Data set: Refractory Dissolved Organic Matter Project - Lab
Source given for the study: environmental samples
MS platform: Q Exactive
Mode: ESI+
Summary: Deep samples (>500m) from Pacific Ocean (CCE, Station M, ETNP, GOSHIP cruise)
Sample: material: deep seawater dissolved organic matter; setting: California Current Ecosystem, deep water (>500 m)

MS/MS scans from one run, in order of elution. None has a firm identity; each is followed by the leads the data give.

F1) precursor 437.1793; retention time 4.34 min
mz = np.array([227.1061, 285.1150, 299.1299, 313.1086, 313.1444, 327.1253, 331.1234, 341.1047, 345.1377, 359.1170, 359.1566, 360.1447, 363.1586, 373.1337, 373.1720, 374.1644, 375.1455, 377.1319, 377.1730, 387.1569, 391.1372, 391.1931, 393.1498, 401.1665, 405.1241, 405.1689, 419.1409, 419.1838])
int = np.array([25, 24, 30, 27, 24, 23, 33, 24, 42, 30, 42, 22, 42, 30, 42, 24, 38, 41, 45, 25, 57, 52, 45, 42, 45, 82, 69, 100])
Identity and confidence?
Neutral losses: C2H6O to 391.1372.

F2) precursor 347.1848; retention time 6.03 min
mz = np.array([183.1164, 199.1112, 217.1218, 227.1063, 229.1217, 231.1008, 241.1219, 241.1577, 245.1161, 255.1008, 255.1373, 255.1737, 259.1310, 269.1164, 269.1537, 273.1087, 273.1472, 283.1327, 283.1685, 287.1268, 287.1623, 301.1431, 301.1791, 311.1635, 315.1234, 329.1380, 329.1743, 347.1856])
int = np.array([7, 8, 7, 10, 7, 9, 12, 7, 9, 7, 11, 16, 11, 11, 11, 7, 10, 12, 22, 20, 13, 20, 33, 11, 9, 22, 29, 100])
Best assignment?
C20H27O5+; most likely C20H26O5 as [M+H]+. No structure assigned. (p = 0.74).
Peaks: m/z 347.1856 C20H27O5+ (precursor) | m/z 329.1743 C20H25O4+ loss of H2O | m/z 311.1635 C20H23O3+ loss of 2 H2O | m/z 301.1791 C19H25O3+ loss of CH2O2 | m/z 301.1431 C18H21O4+ loss of C2H6O | m/z 287.1623 C18H23O3+ loss of C2H4O2 | m/z 287.1268 C17H19O4+ loss of C3H8O | m/z 283.1685 C19H23O2+ loss of CH2O2 + H2O | m/z 283.1327 C18H19O3+ loss of C2H8O2 | m/z 273.1472 C17H21O3+ loss of C3H6O2 | m/z 269.1164 C17H17O3+ loss of C3H10O2 | m/z 259.1310 C16H19O3+ loss of C4H8O2 | m/z 255.1737 C18H23O+ loss of C2H4O4 | m/z 255.1373 C17H19O2+ loss of C3H8O3 | m/z 245.1161 C15H17O3+ loss of C5H10O2 | m/z 241.1577 C17H21O+ loss of C3H6O4 | m/z 241.1219 C16H17O2+ loss of C4H10O3 | m/z 231.1008 C14H15O3+ loss of C6H12O2 | m/z 229.1217 C15H17O2+ loss of C5H10O3 | m/z 227.1063 C15H15O2+ loss of C5H12O3 | m/z 217.1218 C14H17O2+ loss of C6H10O3 | m/z 199.1112 C14H15O+ loss of C6H12O4 | m/z 183.1164 C14H15+ loss of C6H12O5

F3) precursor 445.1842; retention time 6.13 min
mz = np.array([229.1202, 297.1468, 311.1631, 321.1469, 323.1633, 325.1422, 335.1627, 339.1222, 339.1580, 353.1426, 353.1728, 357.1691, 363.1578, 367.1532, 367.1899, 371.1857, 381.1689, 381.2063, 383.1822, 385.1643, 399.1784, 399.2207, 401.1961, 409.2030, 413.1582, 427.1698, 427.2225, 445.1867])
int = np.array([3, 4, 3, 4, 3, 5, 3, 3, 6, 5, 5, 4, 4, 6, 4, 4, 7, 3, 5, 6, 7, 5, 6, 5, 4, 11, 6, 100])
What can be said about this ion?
Neutral losses: CH2O2 to 399.1784.

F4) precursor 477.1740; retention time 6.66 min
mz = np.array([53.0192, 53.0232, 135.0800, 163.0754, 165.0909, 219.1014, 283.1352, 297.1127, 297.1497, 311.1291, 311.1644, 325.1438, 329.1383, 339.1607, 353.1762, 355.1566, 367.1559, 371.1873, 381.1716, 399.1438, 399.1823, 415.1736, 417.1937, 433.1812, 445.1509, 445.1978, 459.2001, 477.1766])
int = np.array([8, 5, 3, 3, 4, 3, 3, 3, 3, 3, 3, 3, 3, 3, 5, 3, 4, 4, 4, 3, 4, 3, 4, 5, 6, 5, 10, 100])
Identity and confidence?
Fragments with one fitting formula: 165.0909 C10H13O2+, 135.0800 C9H11O+.

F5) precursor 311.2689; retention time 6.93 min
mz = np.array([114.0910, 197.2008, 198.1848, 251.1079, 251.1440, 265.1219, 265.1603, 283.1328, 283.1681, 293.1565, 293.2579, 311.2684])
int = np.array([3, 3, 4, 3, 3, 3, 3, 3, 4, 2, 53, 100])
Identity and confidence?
Best ion formula, uncertain: C18H35N2O2+. (p = 0.78).
Peaks: m/z 311.2684 C18H35N2O2+ (precursor) | m/z 293.2579 C18H33N2O+ loss of H2O | m/z 198.1848 C12H24NO+ loss of C6H11NO | m/z 197.2008 C12H25N2+ loss of C6H10O2 | m/z 114.0910 C6H12NO+ loss of C12H23NO

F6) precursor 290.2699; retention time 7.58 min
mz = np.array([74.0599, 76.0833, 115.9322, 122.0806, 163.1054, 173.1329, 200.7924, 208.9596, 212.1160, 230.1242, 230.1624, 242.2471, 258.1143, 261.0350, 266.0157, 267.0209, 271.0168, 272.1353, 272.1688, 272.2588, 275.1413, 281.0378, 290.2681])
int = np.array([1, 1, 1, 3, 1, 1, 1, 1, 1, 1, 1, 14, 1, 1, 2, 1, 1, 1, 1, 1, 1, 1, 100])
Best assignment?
[M+H]+ of C16H35NO3; a weak lead is N,N-bis(2-hydroxyethyl)dodecan-1-amine oxide, CCCCCCCCCCCC[N+]([O-])(CCO)CCO or something close to it. A better scan would help confirm this. (p = 0.55).
Possible structures for C16H35NO3 [M+H]+ (probability): N,N-bis(2-hydroxyethyl)dodecan-1-amine oxide, CCCCCCCCCCCC[N+]([O-])(CCO)CCO 0.55 | other 0.45
Peaks: m/z 290.2681 C16H36NO3+ (precursor) | m/z 242.2471 C15H32NO+ loss of CH4O2 | m/z 122.0806 C4H12NO3+ loss of C12H24 | m/z 74.0599 C3H8NO+

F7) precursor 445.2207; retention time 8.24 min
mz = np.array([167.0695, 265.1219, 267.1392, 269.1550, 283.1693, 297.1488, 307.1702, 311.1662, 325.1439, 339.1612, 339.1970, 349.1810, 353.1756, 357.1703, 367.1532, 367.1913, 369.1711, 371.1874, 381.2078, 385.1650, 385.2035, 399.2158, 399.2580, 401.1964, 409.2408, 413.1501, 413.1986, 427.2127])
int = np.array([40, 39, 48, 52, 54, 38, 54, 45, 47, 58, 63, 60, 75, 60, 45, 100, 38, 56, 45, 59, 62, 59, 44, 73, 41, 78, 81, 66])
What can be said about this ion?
Best ion formula, uncertain: C25H33O7+.

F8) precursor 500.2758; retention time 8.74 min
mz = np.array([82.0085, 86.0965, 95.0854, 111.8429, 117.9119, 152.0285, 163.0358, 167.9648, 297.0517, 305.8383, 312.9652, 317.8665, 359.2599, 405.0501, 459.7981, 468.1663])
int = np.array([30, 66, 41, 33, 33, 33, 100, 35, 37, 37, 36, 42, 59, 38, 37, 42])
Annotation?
Best ion formula, uncertain: C28H34N7O2+.

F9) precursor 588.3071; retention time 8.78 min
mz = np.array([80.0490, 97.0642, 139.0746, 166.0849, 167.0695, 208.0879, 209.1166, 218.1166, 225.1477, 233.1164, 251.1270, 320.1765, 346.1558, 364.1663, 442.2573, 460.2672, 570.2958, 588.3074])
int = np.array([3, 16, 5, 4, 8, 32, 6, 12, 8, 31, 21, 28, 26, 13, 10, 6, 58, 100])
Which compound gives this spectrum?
Neutral losses: H2O to 570.2958. Ranked ion formulas (unconfirmed): C32H47NO7P+, score 0.67; C34H42N3O6+, score 0.24. Assuming C32H47NO7P+: peaks explained: 570.2958 C32H45NO6P+, 364.1663 C19H27NO4P+, 346.1558 C19H25NO3P+, 251.1270 C14H19O4+, 233.1164 C14H17O3+, 225.1477 C13H21O3+, 218.1166 C13H16NO2+, 209.1166 C12H17O3+, 167.0695 C9H11O3+, 166.0849 C9H12NO2+, 139.0746 C8H11O2+, 97.0642 C6H9O+, 80.0490 C5H6N+.

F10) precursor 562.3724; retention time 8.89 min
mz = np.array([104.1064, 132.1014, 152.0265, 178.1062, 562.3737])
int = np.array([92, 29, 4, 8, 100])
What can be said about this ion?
[M+H]+ of C32H51NO7; a weak lead is LDGCC 22:6, CCC=CCC=CCC=CCC=CCC=CCC=CCCC(=O)OCC(O)COC(OCC[N+](C)(C)C)C(=O)[O-] or something close to it. (p = 0.64).
Possible structures for C32H51NO7 [M+H]+ (probability): LDGCC 22:6, CCC=CCC=CCC=CCC=CCC=CCC=CCCC(=O)OCC(O)COC(OCC[N+](C)(C)C)C(=O)[O-] 0.64 | CCC=CCC=CCC=CCC=CCC=CCC=CCCC(=O)OC(CO)COC(OCC[N+](C)(C)C)C(=O)[O-] (in silico) 0.03 | other 0.33
Peaks: m/z 562.3737 C32H52NO7+ (precursor) | m/z 178.1062 C7H16NO4+ | m/z 132.1014 C6H14NO2+ | m/z 104.1064 C5H14NO+

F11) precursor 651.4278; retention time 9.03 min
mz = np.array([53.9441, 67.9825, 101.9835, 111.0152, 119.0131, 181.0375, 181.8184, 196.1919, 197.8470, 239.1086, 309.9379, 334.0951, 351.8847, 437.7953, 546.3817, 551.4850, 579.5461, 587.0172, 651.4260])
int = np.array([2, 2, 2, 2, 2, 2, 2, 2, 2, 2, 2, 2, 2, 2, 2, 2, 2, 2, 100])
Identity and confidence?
Composition C31H64NaO12+; not identified further. Another ion of the same compound would help confirm this.

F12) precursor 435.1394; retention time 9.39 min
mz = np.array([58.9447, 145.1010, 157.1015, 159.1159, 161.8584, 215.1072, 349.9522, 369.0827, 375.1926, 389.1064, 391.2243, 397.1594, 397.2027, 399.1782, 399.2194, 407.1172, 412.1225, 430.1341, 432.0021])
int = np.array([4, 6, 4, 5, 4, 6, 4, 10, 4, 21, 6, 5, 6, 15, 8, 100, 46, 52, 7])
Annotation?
Fragments with one fitting formula: 159.1159 C12H15+, 145.1010 C11H13+.

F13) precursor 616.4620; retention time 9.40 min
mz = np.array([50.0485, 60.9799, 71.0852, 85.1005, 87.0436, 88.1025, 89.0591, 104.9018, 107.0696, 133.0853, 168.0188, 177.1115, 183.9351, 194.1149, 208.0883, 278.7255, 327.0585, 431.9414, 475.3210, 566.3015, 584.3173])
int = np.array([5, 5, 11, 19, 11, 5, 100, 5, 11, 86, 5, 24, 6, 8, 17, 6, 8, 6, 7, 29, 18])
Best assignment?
[M+NH4]+ of C30H62O11; a weak lead is CCCCCCCCCCOCCOCCOCCOCCOCCOCCOCCOCCOCCOCCO or something close to it. Likely class: Organooxygen compounds. (p = 0.57).
Possible structures for C30H62O11 [M+NH4]+ (probability): CCCCCCCCCCOCCOCCOCCOCCOCCOCCOCCOCCOCCOCCO 0.57 | other 0.43
Peaks: m/z 208.0883 C15H12O+• | m/z 177.1115 C8H17O4+ | m/z 133.0853 C6H13O3+ | m/z 107.0696 C4H11O3+ | m/z 89.0591 C4H9O2+ | m/z 87.0436 C4H7O2+ | m/z 85.1005 C6H13+ | m/z 71.0852 C5H11+

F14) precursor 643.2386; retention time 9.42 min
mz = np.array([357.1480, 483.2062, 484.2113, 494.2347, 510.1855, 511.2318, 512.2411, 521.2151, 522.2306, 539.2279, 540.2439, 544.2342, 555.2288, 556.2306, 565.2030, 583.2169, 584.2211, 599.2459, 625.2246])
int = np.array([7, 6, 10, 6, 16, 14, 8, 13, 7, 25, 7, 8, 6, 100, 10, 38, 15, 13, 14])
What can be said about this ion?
Neutral losses: CO2 to 599.2459, C2H4O2 to 583.2169.

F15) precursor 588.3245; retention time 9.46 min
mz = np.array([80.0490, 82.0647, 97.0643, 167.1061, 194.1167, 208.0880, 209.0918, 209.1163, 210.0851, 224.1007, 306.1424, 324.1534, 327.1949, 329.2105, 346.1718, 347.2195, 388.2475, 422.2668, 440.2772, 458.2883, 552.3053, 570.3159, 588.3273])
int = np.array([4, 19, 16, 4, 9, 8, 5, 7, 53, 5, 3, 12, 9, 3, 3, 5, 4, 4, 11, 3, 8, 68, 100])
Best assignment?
Fragments with one fitting formula: 167.1061 C10H15O2+, 97.0643 C6H9O+, 82.0647 C5H8N+, 80.0490 C5H6N+.
